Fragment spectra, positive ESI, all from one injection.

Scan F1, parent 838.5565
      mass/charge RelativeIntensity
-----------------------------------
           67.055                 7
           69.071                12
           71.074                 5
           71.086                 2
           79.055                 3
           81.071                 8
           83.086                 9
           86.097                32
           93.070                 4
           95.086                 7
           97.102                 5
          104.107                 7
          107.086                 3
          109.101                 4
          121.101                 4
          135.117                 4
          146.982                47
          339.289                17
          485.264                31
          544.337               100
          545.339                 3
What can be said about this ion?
Low-mass fragments fit 104.107 C5H14NO+, 95.086 C7H11+, 86.097 C5H12N+, 83.086 C6H11+, 81.071 C6H9+. No formula scored well. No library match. Energy setting: 27.5.

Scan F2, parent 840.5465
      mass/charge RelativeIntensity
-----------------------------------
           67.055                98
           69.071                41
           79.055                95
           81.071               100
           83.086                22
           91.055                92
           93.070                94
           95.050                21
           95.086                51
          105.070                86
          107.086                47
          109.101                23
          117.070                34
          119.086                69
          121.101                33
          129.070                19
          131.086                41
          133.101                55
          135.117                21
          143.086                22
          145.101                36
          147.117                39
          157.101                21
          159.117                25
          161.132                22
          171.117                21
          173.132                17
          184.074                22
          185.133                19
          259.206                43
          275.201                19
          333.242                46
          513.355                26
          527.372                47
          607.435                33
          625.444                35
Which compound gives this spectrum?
Low-mass fragments fit 171.117 C13H15+, 159.117 C12H15+, 157.101 C12H13+, 147.117 C11H15+, 145.101 C11H13+, 143.086 C11H11+, 135.117 C10H15+, 133.101 C10H13+, 131.086 C10H11+, 129.070 C10H9+, 121.101 C9H13+, 119.086 C9H11+, 117.070 C9H9+, 109.101 C8H13+, 107.086 C8H11+, 105.070 C8H9+, 95.086 C7H11+, 95.050 C6H7O+, 93.070 C7H9+, 91.055 C7H7+, 83.086 C6H11+. Commonly read as 91.055 (benzyl or tropylium), though other structures fit. No formula scored well. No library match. Energy setting: 27.5.

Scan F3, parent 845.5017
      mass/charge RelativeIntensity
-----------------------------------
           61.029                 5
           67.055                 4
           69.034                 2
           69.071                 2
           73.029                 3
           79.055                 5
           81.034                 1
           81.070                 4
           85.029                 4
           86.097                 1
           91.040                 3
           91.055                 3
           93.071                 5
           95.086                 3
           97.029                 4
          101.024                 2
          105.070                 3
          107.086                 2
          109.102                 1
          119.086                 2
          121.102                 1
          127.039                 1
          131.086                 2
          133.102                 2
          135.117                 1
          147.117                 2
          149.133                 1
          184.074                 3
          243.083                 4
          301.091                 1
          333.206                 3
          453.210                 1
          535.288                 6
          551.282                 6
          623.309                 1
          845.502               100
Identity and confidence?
Low-mass fragments fit 147.117 C11H15+, 135.117 C10H15+, 133.102 C10H13+, 131.086 C10H11+, 127.039 C6H7O3+, 121.102 C9H13+, 119.086 C9H11+, 109.102 C8H13+, 105.070 C8H9+, 101.024 C4H5O3+, 97.029 C5H5O2+, 95.086 C7H11+, 93.071 C7H9+, 91.055 C7H7+, 85.029 C4H5O2+, 81.070 C6H9+. Commonly read as 91.055 (benzyl or tropylium), though other structures fit. No formula scored well. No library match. Energy setting: 27.5.

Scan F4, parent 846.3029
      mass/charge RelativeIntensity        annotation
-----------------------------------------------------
           79.055                14           C6H7+
           91.055                22           C7H7+
           95.050                79          C6H7O+
           97.029                12         C5H5O2+
          105.034                15          C7H5O+
          107.050                16          C7H7O+
          119.049                15          C8H7O+
          121.029                18         C7H5O2+
          121.065                14          C8H9O+
          123.044                22         C7H7O2+
          131.049                17          C9H7O+
          135.044                28         C8H7O2+
          137.060                16         C8H9O2+
          139.039                13         C7H7O3+
          147.044                29         C9H7O2+
          149.060                16         C9H9O2+
          151.039                82         C8H7O3+
          159.044                55        C10H7O2+
          163.039                25         C9H7O3+
          165.055                71         C9H9O3+
          167.071                22        C9H11O3+
          175.039                38        C10H7O3+
          177.055                16        C10H9O3+
          199.076                16       C13H11O2+
          227.071                17       C14H11O3+
          235.075                12       C16H11O2+
          251.071                17       C16H11O3+
          279.064                14
          281.081                13       C17H13O4+
          385.090                16
          403.102                30       C20H19O9+
          423.107                25
          441.118                85       C23H21O9+
          455.134                39       C24H23O9+
          459.129                21      C23H23O10+
          473.144               100      C24H25O10+
Best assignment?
Likely formula C37H48O21 ([M+NH4]+, ion C37H52NO21+). Energy setting: 27.5.

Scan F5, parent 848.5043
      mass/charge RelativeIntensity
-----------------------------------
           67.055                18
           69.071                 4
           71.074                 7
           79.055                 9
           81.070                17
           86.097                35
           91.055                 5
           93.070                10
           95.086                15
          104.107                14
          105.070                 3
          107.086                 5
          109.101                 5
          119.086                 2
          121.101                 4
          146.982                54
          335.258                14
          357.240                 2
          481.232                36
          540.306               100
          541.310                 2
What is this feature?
Low-mass fragments fit 104.107 C5H14NO+, 95.086 C7H11+, 93.070 C7H9+, 86.097 C5H12N+, 81.070 C6H9+. No formula scored well. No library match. Energy setting: 27.5.

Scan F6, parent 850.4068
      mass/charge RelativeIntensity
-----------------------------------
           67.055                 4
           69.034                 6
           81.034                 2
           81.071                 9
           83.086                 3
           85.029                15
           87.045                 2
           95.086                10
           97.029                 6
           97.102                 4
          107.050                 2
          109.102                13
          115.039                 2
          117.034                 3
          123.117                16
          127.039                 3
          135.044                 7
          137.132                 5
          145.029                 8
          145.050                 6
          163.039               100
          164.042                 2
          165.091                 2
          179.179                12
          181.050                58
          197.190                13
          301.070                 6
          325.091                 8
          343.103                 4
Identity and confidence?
Low-mass fragments fit 145.050 C6H9O4+, 137.132 C10H17+, 123.117 C9H15+, 109.102 C8H13+, 97.029 C5H5O2+, 95.086 C7H11+, 85.029 C4H5O2+, 81.071 C6H9+. No formula scored well. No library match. Energy setting: 27.5.

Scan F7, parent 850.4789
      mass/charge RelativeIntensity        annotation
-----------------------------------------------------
           67.055                 3
           81.071                 4
           95.086                 3
          109.102                 5          C8H13+
          123.117                 8          C9H15+
          137.096                10         C9H13O+
          165.091               100       C10H13O2+
          339.253                13       C20H35O4+
          445.331                 5       C28H45O4+
          473.326                 3
          491.337                 8       C29H47O6+
Best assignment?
Tentative composition C41H72NO17+. Energy setting: 27.5.

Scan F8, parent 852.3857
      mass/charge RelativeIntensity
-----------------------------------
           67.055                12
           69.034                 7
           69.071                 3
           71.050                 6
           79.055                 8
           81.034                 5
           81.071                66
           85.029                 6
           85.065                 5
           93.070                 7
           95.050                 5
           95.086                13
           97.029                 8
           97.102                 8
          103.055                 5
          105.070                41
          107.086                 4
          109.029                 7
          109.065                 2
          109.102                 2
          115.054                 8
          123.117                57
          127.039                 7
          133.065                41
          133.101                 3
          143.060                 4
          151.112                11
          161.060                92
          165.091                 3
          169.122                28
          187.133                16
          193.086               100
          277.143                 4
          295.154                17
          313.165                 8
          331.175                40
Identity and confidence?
Low-mass fragments fit 169.122 C10H17O2+, 151.112 C10H15O+, 127.039 C6H7O3+, 123.117 C9H15+, 115.054 C9H7+, 109.029 C6H5O2+, 105.070 C8H9+, 97.102 C7H13+, 97.029 C5H5O2+, 95.086 C7H11+, 93.070 C7H9+, 85.029 C4H5O2+, 81.071 C6H9+. No formula scored well. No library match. Energy setting: 27.5.

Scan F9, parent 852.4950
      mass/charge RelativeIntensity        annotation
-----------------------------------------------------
          109.102                 3
          137.096                 8         C9H13O+
          163.039                 6         C9H7O3+
          165.091               100       C10H13O2+
          493.352                 8       C29H49O6+
Annotation?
Likely formula C41H70O17 ([M+NH4]+, ion C41H74NO17+). Energy setting: 27.5.

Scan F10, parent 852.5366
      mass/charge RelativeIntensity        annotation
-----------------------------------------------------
           67.055                11           C5H7+
           69.071                 7           C5H9+
           71.074                 4
           79.055                 3
           81.071                12           C6H9+
           83.086                 4
           86.097                26         C5H12N+
           91.055                 2
           93.071                 3
           95.086                 8          C7H11+
          104.107                12        C5H14NO+
          109.102                 4
          123.117                 2
          146.982                41      C2H5NaO4P+
          149.024                 4
          256.264                 2
          337.274                12       C21H37O3+
          483.248                30    C23H41NaO7P+
          542.322               100   C26H50NNaO7P+
          543.327                 4
What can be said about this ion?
Tentative composition C44H80NNaO11P+. Energy setting: 27.5.

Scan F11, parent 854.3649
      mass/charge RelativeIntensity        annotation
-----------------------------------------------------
           69.034                 9          C4H5O+
           79.055                 9           C6H7+
           81.034                 5          C5H5O+
           81.071                 9           C6H9+
           85.029                 7         C4H5O2+
           91.055                14           C7H7+
           93.070                25           C7H9+
           95.050                 3
           95.086                 5          C7H11+
           97.029                 7         C5H5O2+
          105.070                 9           C8H9+
          107.086                 8          C8H11+
          109.029                 2
          115.039                 2
          119.049                17          C8H7O+
          119.086                 7          C9H11+
          121.065                 2
          121.101               100          C9H13+
          122.036                 3
          123.080                 2
          123.117                 7          C9H15+
          127.039                 3
          131.086                 2
          137.060                65         C8H9O2+
          139.112                 4
          145.101                 2
          147.044                36         C9H7O2+
          147.080                 4
          149.096                25        C10H13O+
          167.107                28       C10H15O2+
          179.070                25       C10H11O3+
          197.081                 5       C10H13O4+
          283.154                 4
          293.138                 5       C16H21O5+
          311.149                27       C16H23O6+
          329.159                10       C16H25O7+
Which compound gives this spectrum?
Tentative composition C37H60NO21+. Energy setting: 27.5.

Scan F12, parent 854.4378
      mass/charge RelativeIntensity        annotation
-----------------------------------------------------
           61.029                 8         C2H5O2+
           67.055                20           C5H7+
           69.071                 7           C5H9+
           79.055                24           C6H7+
           81.034                74          C5H5O+
           81.071                25           C6H9+
           83.050                16          C5H7O+
           83.086                25          C6H11+
           85.029                35         C4H5O2+
           91.040                 5         C3H7O3+
           91.055                31           C7H7+
           93.070                17           C7H9+
           95.050                29          C6H7O+
           95.086                10          C7H11+
           97.029                 8         C5H5O2+
          105.070                23           C8H9+
          107.050                 9          C7H7O+
          107.086                 7          C8H11+
          109.065                 5          C7H9O+
          111.081                12         C7H11O+
          119.086                20          C9H11+
          121.101                10          C9H13+
          129.070                13          C10H9+
          131.086                13         C10H11+
          133.101                11         C10H13+
          147.117                17         C11H15+
          149.096                 8        C10H13O+
          157.101                17         C12H13+
          175.112                19        C12H15O+
          193.122                53       C12H17O2+
          211.133                81       C12H19O3+
          267.159                44       C15H23O4+
          285.170                85       C15H25O5+
          459.274                36       C27H39O6+
          477.285                38       C27H41O7+
          495.295               100       C27H43O8+
What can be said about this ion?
Tentative composition C39H68NO19+. Energy setting: 27.5.

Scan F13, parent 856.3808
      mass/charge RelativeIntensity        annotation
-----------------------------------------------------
           71.050                 2
           79.055                 2
           81.071                 7           C6H9+
           85.029                 2
           95.050                 5          C6H7O+
           95.086                 3
           97.029                 4
          105.070                 2
          109.065                 3
          111.081                11         C7H11O+
          123.117                 4
          127.039                52         C6H7O3+
          133.065                 3
          151.039                 4         C8H7O3+
          151.075                 4        C9H11O2+
          179.070                19       C10H11O3+
          197.081               100       C10H13O4+
          347.185                 4       C20H27O5+
          359.133                 4
          365.196                 5       C20H29O6+
          383.205                 2
Which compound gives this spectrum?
Tentative composition C37H62NO21+. Energy setting: 27.5.

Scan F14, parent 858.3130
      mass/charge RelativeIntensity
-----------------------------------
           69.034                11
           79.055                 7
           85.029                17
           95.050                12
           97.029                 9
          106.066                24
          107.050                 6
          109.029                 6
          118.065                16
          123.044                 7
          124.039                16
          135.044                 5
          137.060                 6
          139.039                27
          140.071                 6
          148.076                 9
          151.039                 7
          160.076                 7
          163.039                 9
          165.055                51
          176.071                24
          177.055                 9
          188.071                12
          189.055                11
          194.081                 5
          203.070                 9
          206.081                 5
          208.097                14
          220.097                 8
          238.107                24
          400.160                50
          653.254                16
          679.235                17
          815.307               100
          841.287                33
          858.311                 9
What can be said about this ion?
Precursor loses NH3 to 841.287, HNCO to 815.307. Low-mass fragments fit 148.076 C9H10NO+, 140.071 C7H10NO2+, 139.039 C7H7O3+, 137.060 C8H9O2+, 124.039 C6H6NO2+, 123.044 C7H7O2+, 118.065 C8H8N+, 109.029 C6H5O2+, 107.050 C7H7O+, 106.066 C7H8N+, 97.029 C5H5O2+, 95.050 C6H7O+, 85.029 C4H5O2+, 79.055 C6H7+. No formula scored well. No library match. Energy setting: 27.5.

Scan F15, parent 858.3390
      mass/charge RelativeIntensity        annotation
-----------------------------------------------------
           69.034                 9          C4H5O+
           81.034                28          C5H5O+
           83.050                 9          C5H7O+
           91.055                 9           C7H7+
           95.050                54          C6H7O+
           97.029                10         C5H5O2+
          105.070                 8           C8H9+
          107.050                44          C7H7O+
          109.029                84         C6H5O2+
          111.044                20         C6H7O2+
          117.070                11           C9H9+
          121.029                27         C7H5O2+
          121.065                 9          C8H9O+
          123.044                18         C7H7O2+
          127.039                25         C6H7O3+
          129.070                14          C10H9+
          133.029                19         C8H5O2+
          145.065                17         C10H9O+
          149.023                 9         C8H5O3+
          151.039                46         C8H7O3+
          163.075                 9       C10H11O2+
          167.034                10         C8H7O4+
          173.060                10        C11H9O2+
          175.075                 8       C11H11O2+
          177.055                18        C10H9O3+
          185.045                 9         C8H9O5+
          191.070                16       C11H11O3+
          219.065                26       C12H11O4+
          237.076                17       C12H13O5+
          255.086                15       C12H15O6+
          293.065                13       C14H13O7+
          363.107               100       C18H19O8+
          381.118                58       C18H21O9+
          399.128                 9
          525.160                28      C24H29O13+
          543.171                13      C24H31O14+
Best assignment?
Tentative composition C39H56NO20+. Energy setting: 27.5.
